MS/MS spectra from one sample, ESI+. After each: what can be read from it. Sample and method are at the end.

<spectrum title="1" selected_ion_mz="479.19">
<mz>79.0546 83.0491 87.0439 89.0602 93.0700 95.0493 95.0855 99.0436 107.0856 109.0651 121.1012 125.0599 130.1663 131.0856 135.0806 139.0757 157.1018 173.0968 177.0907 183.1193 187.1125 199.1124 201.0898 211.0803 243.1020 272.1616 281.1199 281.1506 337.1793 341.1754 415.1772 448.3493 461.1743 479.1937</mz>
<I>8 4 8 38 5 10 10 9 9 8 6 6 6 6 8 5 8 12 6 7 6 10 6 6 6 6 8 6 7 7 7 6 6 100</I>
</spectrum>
Fragments with one fitting formula: 157.1018 C12H13+, 139.0757 C8H11O2+, 135.0806 C9H11O+, 131.0856 C10H11+, 125.0599 C7H9O2+, 121.1012 C9H13+, 109.0651 C7H9O+, 107.0856 C8H11+, 95.0855 C7H11+, 95.0493 C6H7O+, 93.0700 C7H9+, 89.0602 C4H9O2+, 87.0439 C4H7O2+, 83.0491 C5H7O+, 79.0546 C6H7+. Often a marker: 89.0602 (polyethylene glycol unit); isomers are possible. RT = 365 s

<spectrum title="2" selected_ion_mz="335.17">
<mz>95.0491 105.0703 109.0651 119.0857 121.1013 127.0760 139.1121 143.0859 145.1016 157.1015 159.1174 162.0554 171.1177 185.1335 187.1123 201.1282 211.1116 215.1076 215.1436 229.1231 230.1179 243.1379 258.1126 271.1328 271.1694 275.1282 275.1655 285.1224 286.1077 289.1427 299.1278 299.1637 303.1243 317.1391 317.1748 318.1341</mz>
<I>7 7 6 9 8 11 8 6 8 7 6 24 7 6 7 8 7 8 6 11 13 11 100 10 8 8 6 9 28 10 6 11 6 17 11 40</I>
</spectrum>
Fragments with one fitting formula: 159.1174 C12H15+, 139.1121 C9H15O+, 127.0760 C7H11O2+, 121.1013 C9H13+, 119.0857 C9H11+, 109.0651 C7H9O+, 105.0703 C8H9+, 95.0491 C6H7O+. RT = 368 s

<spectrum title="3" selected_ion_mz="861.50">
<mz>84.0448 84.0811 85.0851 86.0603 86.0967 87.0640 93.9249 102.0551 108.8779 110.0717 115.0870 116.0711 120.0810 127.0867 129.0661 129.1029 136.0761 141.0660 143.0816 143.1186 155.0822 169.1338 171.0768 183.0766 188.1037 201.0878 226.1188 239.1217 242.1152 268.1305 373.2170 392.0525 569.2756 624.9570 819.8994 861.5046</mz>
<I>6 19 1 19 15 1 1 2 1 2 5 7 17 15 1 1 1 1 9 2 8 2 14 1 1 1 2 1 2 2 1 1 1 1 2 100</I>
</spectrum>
Fragments with one fitting formula: 171.0768 C7H11N2O3+, 169.1338 C9H17N2O+, 155.0822 C7H11N2O2+, 143.1186 C7H15N2O+, 143.0816 C6H11N2O2+, 141.0660 C6H9N2O2+, 136.0761 C8H10NO+, 129.1029 C6H13N2O+, 129.0661 C5H9N2O2+, 127.0867 C6H11N2O+, 120.0810 C8H10N+, 116.0711 C5H10NO2+, 115.0870 C5H11N2O+, 110.0717 C5H8N3+, 102.0551 C4H8NO2+, 86.0967 C5H12N+, 86.0603 C4H8NO+, 84.0811 C5H10N+, 84.0448 C4H6NO+. Often a marker: 120.0810 (phenylalanine immonium), 86.0967 (leucine or isoleucine immonium), 84.0811 (lysine or pipecolate immonium); isomers are possible. RT = 363 s

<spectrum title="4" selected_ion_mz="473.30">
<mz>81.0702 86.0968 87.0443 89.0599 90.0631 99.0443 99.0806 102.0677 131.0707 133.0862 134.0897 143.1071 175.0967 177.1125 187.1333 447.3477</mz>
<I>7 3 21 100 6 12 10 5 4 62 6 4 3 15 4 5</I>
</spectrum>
Fragments with one fitting formula: 133.0862 C6H13O3+, 99.0806 C6H11O+, 99.0443 C5H7O2+, 89.0599 C4H9O2+, 87.0443 C4H7O2+, 81.0702 C6H9+. Often a marker: 133.0862 (polyethylene glycol unit), 89.0599 (polyethylene glycol unit); isomers are possible. RT = 370 s

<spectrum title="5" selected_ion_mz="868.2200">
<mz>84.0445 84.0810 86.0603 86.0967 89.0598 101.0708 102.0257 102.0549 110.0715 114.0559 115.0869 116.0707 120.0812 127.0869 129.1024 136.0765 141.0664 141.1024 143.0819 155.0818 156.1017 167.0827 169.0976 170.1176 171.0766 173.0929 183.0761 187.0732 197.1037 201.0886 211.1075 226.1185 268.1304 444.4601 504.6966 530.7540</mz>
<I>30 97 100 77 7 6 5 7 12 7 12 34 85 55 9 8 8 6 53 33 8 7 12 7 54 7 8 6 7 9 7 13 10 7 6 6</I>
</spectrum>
Fragments with one fitting formula: 171.0766 C7H11N2O3+, 170.1176 C9H16NO2+, 169.0976 C8H13N2O2+, 156.1017 C8H14NO2+, 155.0818 C7H11N2O2+, 143.0819 C6H11N2O2+, 141.1024 C7H13N2O+, 141.0664 C6H9N2O2+, 129.1024 C6H13N2O+, 127.0869 C6H11N2O+, 120.0812 C8H10N+, 116.0707 C5H10NO2+, 115.0869 C5H11N2O+, 110.0715 C5H8N3+, 102.0549 C4H8NO2+, 101.0708 C4H9N2O+, 89.0598 C4H9O2+, 86.0967 C5H12N+, 86.0603 C4H8NO+, 84.0810 C5H10N+, 84.0445 C4H6NO+. Often a marker: 120.0812 (phenylalanine immonium), 86.0967 (leucine or isoleucine immonium), 84.0810 (lysine or pipecolate immonium); isomers are possible. RT = 368 s

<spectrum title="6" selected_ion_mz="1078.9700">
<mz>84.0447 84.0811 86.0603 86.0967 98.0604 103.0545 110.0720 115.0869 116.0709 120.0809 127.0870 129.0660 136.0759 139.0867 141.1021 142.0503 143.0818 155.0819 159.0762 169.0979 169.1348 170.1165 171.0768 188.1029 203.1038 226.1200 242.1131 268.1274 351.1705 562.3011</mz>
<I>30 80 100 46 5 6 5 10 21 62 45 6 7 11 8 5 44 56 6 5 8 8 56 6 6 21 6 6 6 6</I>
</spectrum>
Fragments with one fitting formula: 171.0768 C7H11N2O3+, 159.0762 C6H11N2O3+, 155.0819 C7H11N2O2+, 143.0818 C6H11N2O2+, 142.0503 C6H8NO3+, 141.1021 C7H13N2O+, 139.0867 C7H11N2O+, 136.0759 C8H10NO+, 129.0660 C5H9N2O2+, 127.0870 C6H11N2O+, 120.0809 C8H10N+, 116.0709 C5H10NO2+, 115.0869 C5H11N2O+, 103.0545 C8H7+, 86.0967 C5H12N+, 86.0603 C4H8NO+, 84.0811 C5H10N+, 84.0447 C4H6NO+. Often a marker: 120.0809 (phenylalanine immonium), 86.0967 (leucine or isoleucine immonium), 84.0811 (lysine or pipecolate immonium); isomers are possible. RT = 367 s

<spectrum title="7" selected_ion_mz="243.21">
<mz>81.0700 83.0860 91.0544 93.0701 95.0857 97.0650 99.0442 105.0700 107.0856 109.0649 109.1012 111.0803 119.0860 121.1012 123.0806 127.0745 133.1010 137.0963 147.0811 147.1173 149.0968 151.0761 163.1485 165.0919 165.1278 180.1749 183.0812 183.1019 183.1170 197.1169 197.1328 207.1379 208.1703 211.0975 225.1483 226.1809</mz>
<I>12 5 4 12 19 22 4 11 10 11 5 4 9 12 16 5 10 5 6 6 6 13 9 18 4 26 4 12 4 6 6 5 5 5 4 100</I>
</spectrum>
Fragments with one fitting formula: 163.1485 C12H19+, 147.1173 C11H15+, 133.1010 C10H13+, 121.1012 C9H13+, 119.0860 C9H11+, 109.1012 C8H13+, 107.0856 C8H11+, 105.0700 C8H9+, 95.0857 C7H11+, 93.0701 C7H9+, 83.0860 C6H11+, 81.0700 C6H9+. RT = 371 s

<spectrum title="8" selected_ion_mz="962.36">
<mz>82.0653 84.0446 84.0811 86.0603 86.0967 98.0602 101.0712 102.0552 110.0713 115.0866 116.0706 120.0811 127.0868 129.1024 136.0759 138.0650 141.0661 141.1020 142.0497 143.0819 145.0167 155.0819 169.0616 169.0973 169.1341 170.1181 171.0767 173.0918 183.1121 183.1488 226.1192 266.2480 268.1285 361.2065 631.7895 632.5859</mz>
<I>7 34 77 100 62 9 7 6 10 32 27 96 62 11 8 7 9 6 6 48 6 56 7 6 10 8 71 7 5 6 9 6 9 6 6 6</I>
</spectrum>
Fragments with one fitting formula: 173.0918 C7H13N2O3+, 171.0767 C7H11N2O3+, 170.1181 C9H16NO2+, 169.1341 C9H17N2O+, 169.0973 C8H13N2O2+, 155.0819 C7H11N2O2+, 143.0819 C6H11N2O2+, 142.0497 C6H8NO3+, 141.1020 C7H13N2O+, 141.0661 C6H9N2O2+, 136.0759 C8H10NO+, 129.1024 C6H13N2O+, 127.0868 C6H11N2O+, 120.0811 C8H10N+, 116.0706 C5H10NO2+, 115.0866 C5H11N2O+, 110.0713 C5H8N3+, 102.0552 C4H8NO2+, 101.0712 C4H9N2O+, 98.0602 C5H8NO+, 86.0967 C5H12N+, 86.0603 C4H8NO+, 84.0811 C5H10N+, 84.0446 C4H6NO+, 82.0653 C5H8N+. Often a marker: 120.0811 (phenylalanine immonium), 86.0967 (leucine or isoleucine immonium), 84.0811 (lysine or pipecolate immonium); isomers are possible. RT = 364 s

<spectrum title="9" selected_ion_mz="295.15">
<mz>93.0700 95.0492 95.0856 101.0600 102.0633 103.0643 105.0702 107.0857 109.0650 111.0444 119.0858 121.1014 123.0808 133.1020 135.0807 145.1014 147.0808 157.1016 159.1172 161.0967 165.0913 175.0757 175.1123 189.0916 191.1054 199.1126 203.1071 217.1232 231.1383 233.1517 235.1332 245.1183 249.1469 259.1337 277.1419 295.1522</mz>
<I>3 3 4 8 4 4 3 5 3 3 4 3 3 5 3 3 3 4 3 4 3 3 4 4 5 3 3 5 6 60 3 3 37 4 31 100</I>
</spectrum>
Fragments with one fitting formula: 159.1172 C12H15+, 157.1016 C12H13+, 119.0858 C9H11+, 111.0444 C6H7O2+, 107.0857 C8H11+, 101.0600 C5H9O2+, 95.0856 C7H11+, 95.0492 C6H7O+, 93.0700 C7H9+. RT = 370 s

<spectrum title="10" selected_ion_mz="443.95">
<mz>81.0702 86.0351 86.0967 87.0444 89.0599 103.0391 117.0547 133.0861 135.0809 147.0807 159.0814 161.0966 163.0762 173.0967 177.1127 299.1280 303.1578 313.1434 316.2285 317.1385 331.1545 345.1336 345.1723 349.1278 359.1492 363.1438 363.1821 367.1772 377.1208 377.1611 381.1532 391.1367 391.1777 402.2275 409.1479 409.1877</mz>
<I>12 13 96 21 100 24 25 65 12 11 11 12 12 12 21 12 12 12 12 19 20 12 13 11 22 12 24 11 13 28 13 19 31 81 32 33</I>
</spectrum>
Fragments with one fitting formula: 135.0809 C9H11O+, 133.0861 C6H13O3+, 117.0547 C5H9O3+, 103.0391 C4H7O3+, 89.0599 C4H9O2+, 87.0444 C4H7O2+, 86.0967 C5H12N+, 81.0702 C6H9+. Often a marker: 133.0861 (polyethylene glycol unit), 89.0599 (polyethylene glycol unit), 86.0967 (leucine or isoleucine immonium); isomers are possible. RT = 363 s

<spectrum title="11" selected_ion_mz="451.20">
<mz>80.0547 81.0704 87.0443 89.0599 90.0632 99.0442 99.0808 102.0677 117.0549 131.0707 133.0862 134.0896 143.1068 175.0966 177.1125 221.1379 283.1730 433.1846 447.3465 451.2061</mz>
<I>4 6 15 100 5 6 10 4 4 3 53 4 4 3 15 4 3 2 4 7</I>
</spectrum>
Fragments with one fitting formula: 133.0862 C6H13O3+, 99.0808 C6H11O+, 99.0442 C5H7O2+, 89.0599 C4H9O2+, 87.0443 C4H7O2+, 81.0704 C6H9+. Often a marker: 133.0862 (polyethylene glycol unit), 89.0599 (polyethylene glycol unit); isomers are possible. RT = 362 s

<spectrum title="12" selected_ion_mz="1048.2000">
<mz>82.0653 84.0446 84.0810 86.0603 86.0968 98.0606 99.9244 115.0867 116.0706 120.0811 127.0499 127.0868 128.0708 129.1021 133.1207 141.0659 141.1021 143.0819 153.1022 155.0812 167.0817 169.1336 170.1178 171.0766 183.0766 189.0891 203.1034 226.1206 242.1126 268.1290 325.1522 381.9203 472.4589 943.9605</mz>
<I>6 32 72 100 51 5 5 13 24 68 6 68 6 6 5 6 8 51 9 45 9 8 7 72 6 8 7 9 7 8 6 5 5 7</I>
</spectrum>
Fragments with one fitting formula: 171.0766 C7H11N2O3+, 170.1178 C9H16NO2+, 169.1336 C9H17N2O+, 167.0817 C8H11N2O2+, 155.0812 C7H11N2O2+, 153.1022 C8H13N2O+, 143.0819 C6H11N2O2+, 141.1021 C7H13N2O+, 141.0659 C6H9N2O2+, 129.1021 C6H13N2O+, 128.0708 C6H10NO2+, 127.0868 C6H11N2O+, 127.0499 C5H7N2O2+, 120.0811 C8H10N+, 116.0706 C5H10NO2+, 115.0867 C5H11N2O+, 98.0606 C5H8NO+, 86.0968 C5H12N+, 86.0603 C4H8NO+, 84.0810 C5H10N+, 84.0446 C4H6NO+, 82.0653 C5H8N+. Often a marker: 120.0811 (phenylalanine immonium), 86.0968 (leucine or isoleucine immonium), 84.0810 (lysine or pipecolate immonium); isomers are possible. RT = 362 s

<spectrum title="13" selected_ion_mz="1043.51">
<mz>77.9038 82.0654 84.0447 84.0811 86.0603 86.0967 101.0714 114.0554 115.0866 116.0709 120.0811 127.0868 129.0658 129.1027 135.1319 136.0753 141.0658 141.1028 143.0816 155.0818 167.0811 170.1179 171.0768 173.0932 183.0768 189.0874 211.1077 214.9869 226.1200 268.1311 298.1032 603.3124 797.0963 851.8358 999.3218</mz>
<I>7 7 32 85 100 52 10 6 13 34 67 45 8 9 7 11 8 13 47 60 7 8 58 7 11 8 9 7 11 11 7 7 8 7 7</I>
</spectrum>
Fragments with one fitting formula: 171.0768 C7H11N2O3+, 170.1179 C9H16NO2+, 155.0818 C7H11N2O2+, 143.0816 C6H11N2O2+, 141.1028 C7H13N2O+, 141.0658 C6H9N2O2+, 136.0753 C8H10NO+, 129.1027 C6H13N2O+, 129.0658 C5H9N2O2+, 127.0868 C6H11N2O+, 120.0811 C8H10N+, 116.0709 C5H10NO2+, 115.0866 C5H11N2O+, 114.0554 C5H8NO2+, 101.0714 C4H9N2O+, 86.0967 C5H12N+, 86.0603 C4H8NO+, 84.0811 C5H10N+, 84.0447 C4H6NO+, 82.0654 C5H8N+. Often a marker: 120.0811 (phenylalanine immonium), 86.0967 (leucine or isoleucine immonium), 84.0811 (lysine or pipecolate immonium); isomers are possible. RT = 374 s

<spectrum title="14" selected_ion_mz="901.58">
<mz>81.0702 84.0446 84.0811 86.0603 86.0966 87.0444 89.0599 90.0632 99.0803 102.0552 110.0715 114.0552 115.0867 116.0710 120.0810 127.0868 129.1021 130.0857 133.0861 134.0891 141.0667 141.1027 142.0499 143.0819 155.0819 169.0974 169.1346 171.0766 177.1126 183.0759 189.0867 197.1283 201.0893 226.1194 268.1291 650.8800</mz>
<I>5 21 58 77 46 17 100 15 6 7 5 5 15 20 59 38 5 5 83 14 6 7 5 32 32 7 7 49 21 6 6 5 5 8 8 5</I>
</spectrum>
Fragments with one fitting formula: 171.0766 C7H11N2O3+, 169.0974 C8H13N2O2+, 155.0819 C7H11N2O2+, 143.0819 C6H11N2O2+, 142.0499 C6H8NO3+, 141.1027 C7H13N2O+, 133.0861 C6H13O3+, 127.0868 C6H11N2O+, 120.0810 C8H10N+, 116.0710 C5H10NO2+, 115.0867 C5H11N2O+, 114.0552 C5H8NO2+, 110.0715 C5H8N3+, 102.0552 C4H8NO2+, 99.0803 C6H11O+, 89.0599 C4H9O2+, 87.0444 C4H7O2+, 86.0966 C5H12N+, 86.0603 C4H8NO+, 84.0811 C5H10N+, 84.0446 C4H6NO+, 81.0702 C6H9+. Often a marker: 133.0861 (polyethylene glycol unit), 120.0810 (phenylalanine immonium), 89.0599 (polyethylene glycol unit); isomers are possible. RT = 368 s

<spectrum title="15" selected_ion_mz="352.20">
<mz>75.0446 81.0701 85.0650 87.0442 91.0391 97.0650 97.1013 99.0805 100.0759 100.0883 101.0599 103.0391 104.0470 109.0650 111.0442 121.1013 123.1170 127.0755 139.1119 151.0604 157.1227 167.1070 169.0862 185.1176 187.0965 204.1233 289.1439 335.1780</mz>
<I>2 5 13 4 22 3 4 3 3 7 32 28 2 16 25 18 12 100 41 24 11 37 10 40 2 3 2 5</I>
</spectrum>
Fragments with one fitting formula: 167.1070 C10H15O2+, 157.1227 C9H17O2+, 151.0604 C5H11O5+, 139.1119 C9H15O+, 127.0755 C7H11O2+, 123.1170 C9H15+, 121.1013 C9H13+, 111.0442 C6H7O2+, 109.0650 C7H9O+, 103.0391 C4H7O3+, 101.0599 C5H9O2+, 91.0391 C3H7O3+, 85.0650 C5H9O+, 81.0701 C6H9+. RT = 366 s

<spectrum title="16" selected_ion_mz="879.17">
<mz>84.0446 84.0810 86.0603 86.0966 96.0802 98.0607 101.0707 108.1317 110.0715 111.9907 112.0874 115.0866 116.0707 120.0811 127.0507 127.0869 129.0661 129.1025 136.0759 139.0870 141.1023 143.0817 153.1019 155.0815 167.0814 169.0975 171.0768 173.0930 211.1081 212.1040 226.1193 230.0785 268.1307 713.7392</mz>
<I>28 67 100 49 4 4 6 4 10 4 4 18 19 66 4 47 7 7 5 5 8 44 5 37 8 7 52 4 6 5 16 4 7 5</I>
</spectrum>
Fragments with one fitting formula: 171.0768 C7H11N2O3+, 169.0975 C8H13N2O2+, 167.0814 C8H11N2O2+, 155.0815 C7H11N2O2+, 153.1019 C8H13N2O+, 143.0817 C6H11N2O2+, 141.1023 C7H13N2O+, 129.1025 C6H13N2O+, 129.0661 C5H9N2O2+, 127.0869 C6H11N2O+, 120.0811 C8H10N+, 116.0707 C5H10NO2+, 115.0866 C5H11N2O+, 110.0715 C5H8N3+, 101.0707 C4H9N2O+, 86.0966 C5H12N+, 86.0603 C4H8NO+, 84.0810 C5H10N+, 84.0446 C4H6NO+. Often a marker: 120.0811 (phenylalanine immonium), 86.0966 (leucine or isoleucine immonium), 84.0810 (lysine or pipecolate immonium); isomers are possible. RT = 366 s

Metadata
Source given for the study: environmental samples
Mass spectrometer: Q Exactive
This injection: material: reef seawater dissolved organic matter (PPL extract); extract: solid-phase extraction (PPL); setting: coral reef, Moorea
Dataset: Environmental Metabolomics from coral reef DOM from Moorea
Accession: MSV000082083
